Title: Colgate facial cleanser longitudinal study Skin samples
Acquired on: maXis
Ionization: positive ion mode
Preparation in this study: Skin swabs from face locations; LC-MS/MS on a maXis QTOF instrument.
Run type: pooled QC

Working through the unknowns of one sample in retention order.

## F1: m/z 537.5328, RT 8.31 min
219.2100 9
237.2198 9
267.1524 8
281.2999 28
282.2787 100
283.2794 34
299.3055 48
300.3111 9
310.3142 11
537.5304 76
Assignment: [M+H]+ of C34H68N2O2; a weak lead is N-[2-(hexadecanoylamino)ethyl]hexadecanamide, CCCCCCCCCCCCCCCC(=O)NCCNC(=O)CCCCCCCCCCCCCCC or something close to it. Class: Fatty Acyls. A better scan would help confirm this.
Peaks:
219.2100: C16H27+
237.2198: C16H29O+
282.2787: C18H36NO+
299.3055: C18H39N2O+
537.5304: C34H69N2O2+ precursor
Candidates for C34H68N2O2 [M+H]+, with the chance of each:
N-[2-(hexadecanoylamino)ethyl]hexadecanamide, CCCCCCCCCCCCCCCC(=O)NCCNC(=O)CCCCCCCCCCCCCCC: 0.63
not listed: 0.37

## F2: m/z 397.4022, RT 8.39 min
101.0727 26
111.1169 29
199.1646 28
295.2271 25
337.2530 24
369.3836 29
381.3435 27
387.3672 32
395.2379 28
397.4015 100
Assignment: Small ions: 111.1169 C8H15+. No confident formula. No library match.

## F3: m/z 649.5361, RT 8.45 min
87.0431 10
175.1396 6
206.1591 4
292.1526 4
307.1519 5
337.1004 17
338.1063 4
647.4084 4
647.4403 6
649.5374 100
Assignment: Small ions: 87.0431 C4H7O2+. No confident formula. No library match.
